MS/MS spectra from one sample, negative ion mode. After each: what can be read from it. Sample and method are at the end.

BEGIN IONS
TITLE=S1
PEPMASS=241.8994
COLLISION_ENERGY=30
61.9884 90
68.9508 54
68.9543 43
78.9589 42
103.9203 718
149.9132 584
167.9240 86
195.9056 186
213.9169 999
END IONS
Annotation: Likely inorganic or metal-containing ion. Estimated probability 0.80. Retention time: 19.9 min.

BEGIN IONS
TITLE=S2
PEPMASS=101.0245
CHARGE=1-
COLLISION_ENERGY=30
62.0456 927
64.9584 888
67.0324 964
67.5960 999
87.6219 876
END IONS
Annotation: The ion is C4H5O3-. Much of the strong signal is not assigned to this ion. Retention time: 18.9 min.

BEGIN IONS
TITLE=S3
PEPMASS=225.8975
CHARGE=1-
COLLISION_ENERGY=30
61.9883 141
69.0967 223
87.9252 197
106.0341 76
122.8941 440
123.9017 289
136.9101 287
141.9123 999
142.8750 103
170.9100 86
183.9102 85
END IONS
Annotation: Likely inorganic or metal-containing ion. Estimated probability 0.80. Retention time: 18.2 min.

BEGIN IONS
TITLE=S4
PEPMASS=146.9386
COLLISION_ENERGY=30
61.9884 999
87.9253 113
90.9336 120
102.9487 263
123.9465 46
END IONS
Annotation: Likely inorganic or metal-containing ion. Estimated probability 0.80. The spectrum may be mixed. Retention time: 18.2 min.

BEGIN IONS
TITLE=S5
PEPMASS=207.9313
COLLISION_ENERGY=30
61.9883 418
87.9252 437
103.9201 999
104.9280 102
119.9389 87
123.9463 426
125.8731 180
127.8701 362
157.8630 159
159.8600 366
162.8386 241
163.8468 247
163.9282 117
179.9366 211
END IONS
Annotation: Likely inorganic or metal-containing ion. Estimated probability 0.80. Retention time: 18.6 min.

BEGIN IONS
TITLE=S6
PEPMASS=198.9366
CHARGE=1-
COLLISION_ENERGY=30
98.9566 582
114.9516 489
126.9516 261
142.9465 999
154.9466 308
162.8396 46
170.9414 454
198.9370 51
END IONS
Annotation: Likely inorganic or metal-containing ion. Estimated probability 0.80. Retention time: 18.6 min.

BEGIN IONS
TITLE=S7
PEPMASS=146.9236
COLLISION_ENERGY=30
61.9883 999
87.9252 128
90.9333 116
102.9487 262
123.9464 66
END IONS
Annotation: Likely inorganic or metal-containing ion. Estimated probability 0.80. The spectrum may be mixed. Retention time: 18.2 min.

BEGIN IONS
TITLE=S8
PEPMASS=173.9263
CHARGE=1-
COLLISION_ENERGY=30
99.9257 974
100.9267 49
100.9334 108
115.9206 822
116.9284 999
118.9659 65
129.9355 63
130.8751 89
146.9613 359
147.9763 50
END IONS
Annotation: Likely inorganic or metal-containing ion. Estimated probability 0.80. Retention time: 18.2 min.

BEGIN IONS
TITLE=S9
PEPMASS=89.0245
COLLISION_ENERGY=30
59.0139 35 C2H3O2- (CH2O lost)
60.9931 61 CHO3- (C2H4 lost)
71.0138 26 C3H3O2- (H2O lost)
87.0087 16
89.0245 999 precursor
END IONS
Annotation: Ion C3H5O3-, likely [M-H]- of C3H6O3; structure open. Estimated probability 0.86. Retention time: 19.2 min.
Ranked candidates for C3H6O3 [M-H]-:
  3-hydroxypropionic acid, O=C(O)CCO (24%)
  Dihydroxyacetone, O=C(CO)CO (14%)
  oxetane-2,2-diol, OC1(O)CCO1 (3%)
  none of these (59%)

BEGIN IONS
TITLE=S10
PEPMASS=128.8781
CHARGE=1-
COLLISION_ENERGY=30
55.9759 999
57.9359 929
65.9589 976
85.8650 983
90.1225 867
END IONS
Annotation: Likely inorganic or metal-containing ion. Estimated probability 0.65. Retention time: 18.1 min.

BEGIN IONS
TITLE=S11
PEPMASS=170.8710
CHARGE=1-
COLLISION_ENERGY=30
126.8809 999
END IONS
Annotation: Likely inorganic or metal-containing ion. Estimated probability 0.80. Retention time: 18.2 min.

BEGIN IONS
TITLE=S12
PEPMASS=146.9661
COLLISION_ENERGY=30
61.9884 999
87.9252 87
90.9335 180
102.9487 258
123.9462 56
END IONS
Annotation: Likely inorganic or metal-containing ion. Estimated probability 0.80. Retention time: 18.2 min.

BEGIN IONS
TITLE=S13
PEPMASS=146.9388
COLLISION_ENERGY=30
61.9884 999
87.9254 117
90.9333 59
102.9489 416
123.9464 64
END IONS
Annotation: Likely inorganic or metal-containing ion. Estimated probability 0.80. The spectrum may be mixed. Retention time: 19.8 min.

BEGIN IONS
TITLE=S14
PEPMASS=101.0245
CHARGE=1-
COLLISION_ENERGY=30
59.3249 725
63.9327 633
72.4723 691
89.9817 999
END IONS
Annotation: Tentative composition C4H5O3-. A better scan would help confirm this. Much of the strong signal is not assigned to this ion. Retention time: 18.7 min.

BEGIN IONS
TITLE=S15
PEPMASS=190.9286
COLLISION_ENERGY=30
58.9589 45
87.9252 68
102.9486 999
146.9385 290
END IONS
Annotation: Likely inorganic or metal-containing ion. Estimated probability 0.80. Retention time: 18.1 min.

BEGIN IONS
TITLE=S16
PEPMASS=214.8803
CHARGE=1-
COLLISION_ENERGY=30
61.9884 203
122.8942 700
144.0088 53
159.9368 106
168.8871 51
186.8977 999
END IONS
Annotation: Likely inorganic or metal-containing ion. Estimated probability 0.80. Retention time: 19.8 min.

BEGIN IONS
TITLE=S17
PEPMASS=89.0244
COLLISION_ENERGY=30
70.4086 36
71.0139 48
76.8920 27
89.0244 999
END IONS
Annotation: The ion is C3H5O3-. A better scan would help confirm this. Retention time: 18.2 min.

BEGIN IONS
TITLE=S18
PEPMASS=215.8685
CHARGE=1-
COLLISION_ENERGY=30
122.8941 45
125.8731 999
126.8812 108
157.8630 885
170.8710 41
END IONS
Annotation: Likely inorganic or metal-containing ion. Estimated probability 0.80. Retention time: 18.1 min.

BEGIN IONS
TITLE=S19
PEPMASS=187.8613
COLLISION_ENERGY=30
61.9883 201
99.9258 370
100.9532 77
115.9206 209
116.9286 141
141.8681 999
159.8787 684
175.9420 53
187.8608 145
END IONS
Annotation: Likely inorganic or metal-containing ion. Estimated probability 0.80. Retention time: 18.2 min.

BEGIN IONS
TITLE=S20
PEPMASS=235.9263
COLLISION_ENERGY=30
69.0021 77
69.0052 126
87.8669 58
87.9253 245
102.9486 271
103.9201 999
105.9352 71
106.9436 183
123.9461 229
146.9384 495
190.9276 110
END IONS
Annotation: Likely inorganic or metal-containing ion. Estimated probability 0.80. Retention time: 18.9 min.

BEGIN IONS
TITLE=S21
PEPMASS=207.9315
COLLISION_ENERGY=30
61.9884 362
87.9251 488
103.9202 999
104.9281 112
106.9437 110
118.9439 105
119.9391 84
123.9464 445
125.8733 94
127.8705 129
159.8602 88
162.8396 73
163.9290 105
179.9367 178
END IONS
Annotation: Likely inorganic or metal-containing ion. Estimated probability 0.80. Retention time: 19.6 min.

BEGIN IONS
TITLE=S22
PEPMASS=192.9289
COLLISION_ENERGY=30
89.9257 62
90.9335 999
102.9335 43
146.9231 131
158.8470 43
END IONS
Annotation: Likely inorganic or metal-containing ion. Estimated probability 0.80. Retention time: 18.2 min.

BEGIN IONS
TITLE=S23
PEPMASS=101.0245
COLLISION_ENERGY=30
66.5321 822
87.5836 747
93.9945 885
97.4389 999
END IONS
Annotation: Tentative composition C4H5O3-. A better scan would help confirm this. Much of the strong signal is not assigned to this ion. Retention time: 19.7 min.

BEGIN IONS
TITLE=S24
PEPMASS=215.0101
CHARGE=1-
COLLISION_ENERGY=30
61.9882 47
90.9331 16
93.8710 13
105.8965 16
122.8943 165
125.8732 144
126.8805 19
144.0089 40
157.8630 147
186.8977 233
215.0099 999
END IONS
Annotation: Likely inorganic or metal-containing ion. Estimated probability 0.80. Retention time: 18.3 min.

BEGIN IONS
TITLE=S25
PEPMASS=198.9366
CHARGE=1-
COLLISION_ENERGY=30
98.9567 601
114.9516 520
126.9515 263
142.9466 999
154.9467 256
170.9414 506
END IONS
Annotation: Likely inorganic or metal-containing ion. Estimated probability 0.80. Retention time: 19.3 min.

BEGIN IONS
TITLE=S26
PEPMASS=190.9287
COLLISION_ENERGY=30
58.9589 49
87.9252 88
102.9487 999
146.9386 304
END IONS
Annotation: Likely inorganic or metal-containing ion. Estimated probability 0.80. Retention time: 20.0 min.

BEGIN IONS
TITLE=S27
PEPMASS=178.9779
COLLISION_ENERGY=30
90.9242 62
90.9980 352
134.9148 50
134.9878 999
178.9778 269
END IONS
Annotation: Likely inorganic or metal-containing ion. A better scan would help confirm this. Estimated probability 0.78. Retention time: 18.2 min.

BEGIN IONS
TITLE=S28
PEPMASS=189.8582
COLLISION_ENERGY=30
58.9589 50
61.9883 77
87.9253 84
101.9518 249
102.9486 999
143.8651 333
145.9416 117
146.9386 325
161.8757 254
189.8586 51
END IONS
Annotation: Likely inorganic or metal-containing ion. Estimated probability 0.80. Retention time: 18.2 min.

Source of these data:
Acquired on: Thermo Scientific Q Exactive Plus
